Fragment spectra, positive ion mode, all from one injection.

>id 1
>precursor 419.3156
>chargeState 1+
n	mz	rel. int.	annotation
1	57.071	49	C4H9+
2	71.086	100	C5H11+
3	84.045	4
4	85.102	51	C6H13+
5	94.061	4
6	95.112	4
7	149.023	89	C8H5O3+
8	157.804	4
9	189.141	5
10	224.156	12	C17H20+•
END
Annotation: Ion C26H43O4+, likely [M+H]+ of C26H42O4; structure open. Likely class: Benzene and substituted derivatives. Estimated probability 0.97. Observed at 319 s.
Possible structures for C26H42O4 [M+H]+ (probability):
- Diisononyl phthalate, CC(C)CCCCCCOC(=O)c1ccccc1C(=O)OCCCCCCC(C)C 0.30
- Bis(3,5,5-trimethylhexyl) phthalate, CC(CCOC(=O)c1ccccc1C(=O)OCCC(C)CC(C)(C)C)CC(C)(C)C 0.05
- bis(2,4-dimethylheptyl) benzene-1,2-dicarboxylate, CCCC(C)CC(C)COC(=O)c1ccccc1C(=O)OCC(C)CC(C)CCC 0.03
- something else 0.62

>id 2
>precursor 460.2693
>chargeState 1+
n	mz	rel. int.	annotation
1	83.050	7	C5H7O+
2	88.937	5
3	107.085	9	C8H11+
4	119.086	100	C9H11+
5	129.138	6
6	135.081	32	C9H11O+
7	222.985	10
END
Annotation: The ion is C26H38NO6+. A better scan would help confirm this. Estimated probability 0.93. Observed at 320 s.

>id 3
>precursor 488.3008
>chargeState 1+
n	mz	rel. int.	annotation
1	57.071	16	C4H9+
2	60.074	6
3	72.079	5
4	74.097	100	C4H12N+
5	119.086	30	C9H11+
6	135.081	12	C9H11O+
7	218.072	10
8	218.103	35	C9H16NO5+
9	218.139	8	C10H20NO4+
10	218.168	5
11	224.170	9
12	274.822	6
13	315.201	6
END
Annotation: Ion formula probably C28H42NO6+. A better scan would help confirm this. Estimated probability 0.84. Observed at 317 s.

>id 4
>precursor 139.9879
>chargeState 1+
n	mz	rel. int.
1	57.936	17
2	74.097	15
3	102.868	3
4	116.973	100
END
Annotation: Likely inorganic or metal-containing ion. Estimated probability 0.65. Observed at 321 s.

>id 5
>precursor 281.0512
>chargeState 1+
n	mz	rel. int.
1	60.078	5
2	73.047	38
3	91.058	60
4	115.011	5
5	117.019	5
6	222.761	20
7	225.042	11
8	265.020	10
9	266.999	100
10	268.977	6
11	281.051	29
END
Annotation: Likely siloxane background ion. Estimated probability 0.95. Observed at 320 s.

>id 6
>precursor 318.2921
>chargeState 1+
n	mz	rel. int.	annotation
1	55.055	5	C4H7+
2	60.081	8	C3H10N+
3	236.102	4
4	282.316	100	C19H40N+ loss of HCl
5	318.292	74	C19H41ClN+ precursor
END
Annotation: Ion formula probably C19H41ClN+. Likely class: Organonitrogen compounds. Estimated probability 0.89. Observed at 324 s.

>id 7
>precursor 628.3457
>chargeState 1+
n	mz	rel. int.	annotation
1	55.055	4
2	57.071	4	C4H9+
3	67.055	4
4	69.071	8	C5H9+
5	71.086	3
6	79.055	4
7	80.050	3
8	81.070	8	C6H9+
9	83.086	6	C6H11+
10	86.060	3
11	95.086	5	C7H11+
12	97.102	3
13	106.066	5	C7H8N+
14	109.102	3
15	110.061	4
16	122.060	28	C7H8NO+
17	124.076	4
18	134.060	5	C8H8NO+
19	135.117	4	C10H15+
20	140.071	16	C7H10NO2+
21	152.071	15	C8H10NO2+
22	170.082	7	C8H12NO3+
23	188.092	39	C8H14NO4+
24	206.102	5	C8H16NO5+
25	220.037	9	C7H11NO5P+
26	222.926	9
27	276.064	5	C10H15NO6P+
28	294.075	5	C10H17NO7P+
29	325.274	100	C20H37O3+
30	325.309	2
31	378.678	2
32	526.291	15
33	544.304	5	C27H47NO8P+ loss of CH8O4
END
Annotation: Ion C28H55NO12P+, likely [M+H]+ of C28H54NO12P; structure open. Likely class: Glycerophospholipids. Estimated probability 0.83. Observed at 323 s.

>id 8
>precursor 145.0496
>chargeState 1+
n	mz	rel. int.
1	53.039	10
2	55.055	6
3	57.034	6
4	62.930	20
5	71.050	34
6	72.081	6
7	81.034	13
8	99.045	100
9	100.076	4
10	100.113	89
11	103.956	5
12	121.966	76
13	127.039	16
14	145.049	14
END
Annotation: The ion is C6H9O4+. Possibly formed in the source. Observed at 321 s.

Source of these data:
Listed for the study as a whole: Botrytis cinerea, Bacillus subtilis
Instrument: Q Exactive HF
Method: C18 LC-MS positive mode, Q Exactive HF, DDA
Data set: Botrytis-Bacillus - Interaction
Repository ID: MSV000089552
